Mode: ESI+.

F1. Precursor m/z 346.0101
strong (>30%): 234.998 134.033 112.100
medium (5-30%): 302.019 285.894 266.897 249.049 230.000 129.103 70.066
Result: By mass alone: 129.103 C6H13N2O+, 70.066 C4H8N+. Often a marker: 70.066 (proline immonium); isomers are possible. It comes off at 0.9 min.

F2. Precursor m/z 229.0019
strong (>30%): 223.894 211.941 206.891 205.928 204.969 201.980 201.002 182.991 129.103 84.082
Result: Unassigned. It comes off at 0.9 min.

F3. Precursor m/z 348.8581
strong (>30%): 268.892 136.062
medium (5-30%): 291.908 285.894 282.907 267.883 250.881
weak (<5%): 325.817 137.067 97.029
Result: Likely inorganic or metal-containing ion. Confidence 0.80. It comes off at 1.1 min.

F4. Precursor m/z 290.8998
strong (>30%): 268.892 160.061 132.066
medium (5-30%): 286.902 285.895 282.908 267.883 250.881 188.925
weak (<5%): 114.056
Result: Likely inorganic or metal-containing ion. Confidence 0.80. It comes off at 1.1 min.

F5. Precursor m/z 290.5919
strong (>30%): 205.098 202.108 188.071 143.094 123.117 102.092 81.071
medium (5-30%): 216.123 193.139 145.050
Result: By mass alone: 81.071 C6H9+. It comes off at 2.6 min.

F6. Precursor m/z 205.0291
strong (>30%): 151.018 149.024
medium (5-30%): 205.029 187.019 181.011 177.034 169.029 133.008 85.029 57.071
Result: Likely calcium adduct ion: CaC8H9N2O2+. Confidence 0.50. It comes off at 0.9 min.

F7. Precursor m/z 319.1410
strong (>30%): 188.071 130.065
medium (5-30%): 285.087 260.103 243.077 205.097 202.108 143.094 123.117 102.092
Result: Likely Asn-Trp, NC(=O)CC(N)C(=O)NC(Cc1c[nH]c2ccccc12)C(=O)O or a close isomer (C15H18N4O4, [M+H]+). Likely class: Carboxylic acids and derivatives. Confidence 0.71. It comes off at 2.7 min.
Structure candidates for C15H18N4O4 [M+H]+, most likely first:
Asn-Trp, NC(=O)CC(N)C(=O)NC(Cc1c[nH]c2ccccc12)C(=O)O, p=0.71
other, p=0.29
Assigned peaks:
102.092: C5H12NO+
123.117: C9H15+ (loss of C6H4N4O4)
130.065: C9H8N+ (loss of C6H11N3O4)
188.071: C11H10NO2+ (loss of C4H9N3O2)
202.108: C9H16NO4+ (loss of C6H3N3)
205.097: C11H13N2O2+ (loss of C4H6N2O2)

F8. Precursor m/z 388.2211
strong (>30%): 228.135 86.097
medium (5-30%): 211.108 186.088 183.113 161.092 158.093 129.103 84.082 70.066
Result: By mass alone: 161.092 C6H13N2O3+, 158.093 C6H12N3O2+, 129.103 C6H13N2O+, 86.097 C5H12N+, 84.082 C5H10N+, 70.066 C4H8N+. Often a marker: 86.097 (leucine or isoleucine immonium); isomers are possible. It comes off at 2.4 min.

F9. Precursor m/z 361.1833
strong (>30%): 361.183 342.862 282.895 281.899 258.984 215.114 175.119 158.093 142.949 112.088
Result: By mass alone: 158.093 C6H12N3O2+, 112.088 C5H10N3+. It comes off at 0.9 min.

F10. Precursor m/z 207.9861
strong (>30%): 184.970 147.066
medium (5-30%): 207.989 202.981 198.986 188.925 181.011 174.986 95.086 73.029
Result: Not annotated. It comes off at 2.1 min.

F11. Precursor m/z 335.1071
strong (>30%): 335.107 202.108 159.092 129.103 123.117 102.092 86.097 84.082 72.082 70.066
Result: Likely Penicillin G, CC1(C)SC2C(NC(=O)Cc3ccccc3)C(=O)N2C1C(=O)O or a close isomer (C16H18N2O4S, [M+H]+). This scan alone may not settle the call. Confidence 0.76. It comes off at 2.6 min.
Structure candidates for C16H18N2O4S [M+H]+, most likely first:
Penicillin G, CC1(C)SC2C(NC(=O)Cc3ccccc3)C(=O)N2C1C(=O)O, p=0.76
benzylpenillic acid, CC1(C)SC2C(C(=O)O)N=C(Cc3ccccc3)N2C1C(=O)O, p=0.05
other, p=0.19
Assigned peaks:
70.066: C4H8N+
72.082: C4H10N+
84.082: C5H10N+
86.097: C5H12N+
102.092: C5H12NO+
123.117: C9H15+
129.103: C6H13N2O+
159.092: C10H11N2+ (loss of C6H8O4S)
335.107: precursor

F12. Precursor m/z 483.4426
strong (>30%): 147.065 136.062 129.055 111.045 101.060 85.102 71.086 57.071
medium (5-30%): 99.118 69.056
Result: Likely formula C30H58O4 ([M+H]+, ion C30H59O4+). Likely class: Fatty Acyls. Confidence 0.93. It comes off at 2.2 min.
Structure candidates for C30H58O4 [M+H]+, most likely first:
bis(10-methylundecyl) hexanedioate, CC(C)CCCCCCCCCOC(=O)CCCCC(=O)OCCCCCCCCCC(C)C, p=0.24
didodecyl hexanedioate, CCCCCCCCCCCCOC(=O)CCCCC(=O)OCCCCCCCCCCCC, p=0.09
bis(2-ethyldecyl) hexanedioate, CCCCCCCCC(CC)COC(=O)CCCCC(=O)OCC(CC)CCCCCCCC, p=0.05
bis(2-butyloctyl) hexanedioate, CCCCCCC(CCCC)COC(=O)CCCCC(=O)OCC(CCCC)CCCCCC, p=0.04
other, p=0.58
Assigned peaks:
57.071: C4H9+
71.086: C5H11+
85.102: C6H13+
99.118: C7H15+
101.060: C5H9O2+
111.045: C6H7O2+
129.055: C6H9O3+
147.065: C6H11O4+

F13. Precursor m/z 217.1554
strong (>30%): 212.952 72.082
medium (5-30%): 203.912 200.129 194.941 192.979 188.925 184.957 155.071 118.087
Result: Likely formula C10H20N2O3 ([M+H]+, ion C10H21N2O3+). Likely class: Carboxylic acids and derivatives. Confidence 0.88. It comes off at 2.2 min.
Structure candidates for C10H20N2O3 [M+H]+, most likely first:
Valylvaline, CC(C)C(N)C(=O)NC(C(=O)O)C(C)C, p=0.34
other, p=0.66
Assigned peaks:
72.082: C4H10N+ (loss of C6H11NO3)
118.087: C5H12NO2+ (loss of C5H9NO)
200.129: C10H18NO3+ (loss of NH3)

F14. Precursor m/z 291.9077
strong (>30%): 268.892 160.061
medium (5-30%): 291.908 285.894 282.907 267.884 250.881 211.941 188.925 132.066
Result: Likely inorganic or metal-containing ion. Confidence 0.80. It comes off at 1.8 min.

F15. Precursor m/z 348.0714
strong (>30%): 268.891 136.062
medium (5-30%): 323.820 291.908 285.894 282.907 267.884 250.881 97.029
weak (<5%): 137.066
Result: By mass alone: 136.062 C5H6N5+, 97.029 C5H5O2+. Often a marker: 136.062 (protonated adenine); isomers are possible. It comes off at 1.1 min.

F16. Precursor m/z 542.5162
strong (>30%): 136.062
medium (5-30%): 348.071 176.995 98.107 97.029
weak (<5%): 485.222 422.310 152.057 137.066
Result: By mass alone: 136.062 C5H6N5+, 97.029 C5H5O2+. Often a marker: 136.062 (protonated adenine); isomers are possible. It comes off at 1.3 min.

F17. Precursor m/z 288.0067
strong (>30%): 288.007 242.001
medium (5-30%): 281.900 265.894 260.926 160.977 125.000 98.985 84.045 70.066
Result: Precursor loses CH2O2 to 242.001. By mass alone: 84.045 C4H6NO+, 70.066 C4H8N+. It comes off at 1.0 min.

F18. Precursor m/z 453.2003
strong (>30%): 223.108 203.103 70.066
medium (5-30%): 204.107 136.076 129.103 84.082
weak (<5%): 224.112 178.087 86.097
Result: Candidate ion formulas, none certain: C21H25N8O4+ 0.11. By mass alone: 136.076 C8H10NO+, 129.103 C6H13N2O+, 84.082 C5H10N+, 70.066 C4H8N+. Often a marker: 70.066 (proline immonium); isomers are possible. It comes off at 2.4 min.

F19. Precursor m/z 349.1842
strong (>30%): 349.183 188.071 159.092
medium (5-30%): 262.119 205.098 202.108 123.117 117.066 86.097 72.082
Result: By mass alone: 123.117 C9H15+, 117.066 C4H9N2O2+, 86.097 C5H12N+, 72.082 C4H10N+. It comes off at 2.7 min.

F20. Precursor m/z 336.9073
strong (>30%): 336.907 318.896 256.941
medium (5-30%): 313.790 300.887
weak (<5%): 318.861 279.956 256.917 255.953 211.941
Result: Likely inorganic or metal-containing ion. Confidence 0.80. It comes off at 1.1 min.

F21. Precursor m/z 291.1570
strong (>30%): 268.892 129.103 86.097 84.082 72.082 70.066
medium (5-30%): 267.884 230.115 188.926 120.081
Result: By mass alone: 129.103 C6H13N2O+, 120.081 C8H10N+, 86.097 C5H12N+, 84.082 C5H10N+, 72.082 C4H10N+, 70.066 C4H8N+. Often a marker: 120.081 (phenylalanine immonium), 86.097 (leucine or isoleucine immonium), 84.082 (lysine or pipecolate immonium); isomers are possible. It comes off at 2.3 min.

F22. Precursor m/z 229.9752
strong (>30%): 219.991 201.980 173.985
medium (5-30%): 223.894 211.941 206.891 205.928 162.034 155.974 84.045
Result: Likely inorganic or metal-containing ion. Confidence 0.80. It comes off at 1.0 min.

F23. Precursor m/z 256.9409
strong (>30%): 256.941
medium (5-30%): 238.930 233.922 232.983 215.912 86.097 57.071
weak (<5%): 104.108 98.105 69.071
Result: Precursor loses H2O to 238.930. It comes off at 1.5 min.

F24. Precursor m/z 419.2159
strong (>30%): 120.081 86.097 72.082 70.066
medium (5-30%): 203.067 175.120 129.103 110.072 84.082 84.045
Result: By mass alone: 129.103 C6H13N2O+, 120.081 C8H10N+, 110.072 C5H8N3+, 86.097 C5H12N+, 84.082 C5H10N+, 84.045 C4H6NO+, 72.082 C4H10N+, 70.066 C4H8N+. Often a marker: 120.081 (phenylalanine immonium), 86.097 (leucine or isoleucine immonium), 84.082 (lysine or pipecolate immonium); isomers are possible. It comes off at 2.6 min.

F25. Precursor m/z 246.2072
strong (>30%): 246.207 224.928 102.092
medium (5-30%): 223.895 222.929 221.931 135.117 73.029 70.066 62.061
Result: By mass alone: 102.092 C5H12NO+, 73.029 C3H5O2+, 70.066 C4H8N+, 62.061 C2H8NO+. It comes off at 1.9 min.

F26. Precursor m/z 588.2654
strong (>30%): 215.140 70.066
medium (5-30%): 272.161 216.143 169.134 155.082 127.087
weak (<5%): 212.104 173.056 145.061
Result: By mass alone: 127.087 C6H11N2O+, 70.066 C4H8N+. Often a marker: 70.066 (proline immonium); isomers are possible. It comes off at 2.5 min.

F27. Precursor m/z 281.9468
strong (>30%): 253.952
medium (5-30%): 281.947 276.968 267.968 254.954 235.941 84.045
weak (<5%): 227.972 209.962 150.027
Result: Precursor loses CO to 253.952, CH2O2 to 235.941. It comes off at 1.0 min.

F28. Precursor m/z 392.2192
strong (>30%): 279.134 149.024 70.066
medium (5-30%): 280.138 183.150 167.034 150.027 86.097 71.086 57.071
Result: Tentatively Tyr-Leu-Pro, CC(C)CC(NC(=O)C(N)Cc1ccc(O)cc1)C(=O)N1CCCC1C(=O)O or a related isomer (C20H29N3O5, [M+H]+). Likely class: Carboxylic acids and derivatives. Confidence 0.51. It comes off at 2.7 min.
Assigned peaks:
57.071: C4H9+
70.066: C4H8N+
71.086: C5H11+
86.097: C5H12N+
149.024: C8H5O3+
167.034: C8H7O4+
183.150: C10H19N2O+
279.134: C14H19N2O4+ (loss of C6H11NO)

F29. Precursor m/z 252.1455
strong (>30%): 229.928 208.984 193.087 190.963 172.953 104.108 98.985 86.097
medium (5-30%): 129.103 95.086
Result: By mass alone: 129.103 C6H13N2O+, 104.108 C5H14NO+, 86.097 C5H12N+. Often a marker: 104.108 (choline), 86.097 (leucine or isoleucine immonium); isomers are possible. It comes off at 1.1 min.

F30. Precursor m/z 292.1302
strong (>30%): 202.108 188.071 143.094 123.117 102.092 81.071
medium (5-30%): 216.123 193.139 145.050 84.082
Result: Ion formula probably C14H18N3O4+. Confidence 0.53. It comes off at 2.7 min.
Assigned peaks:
81.071: C6H9+
84.082: C5H10N+
102.092: C5H12NO+ (loss of C9H6N2O3)
123.117: C9H15+ (loss of C5H3N3O4)
145.050: C6H9O4+ (loss of C8H9N3)
188.071: C11H10NO2+ (loss of C3H8N2O2)

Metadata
Sample origin: Mus musculus
Instrument: Q Exactive Plus
Treatment: acetamiprid
Material: cells
Strain: Neuro-2a
Study: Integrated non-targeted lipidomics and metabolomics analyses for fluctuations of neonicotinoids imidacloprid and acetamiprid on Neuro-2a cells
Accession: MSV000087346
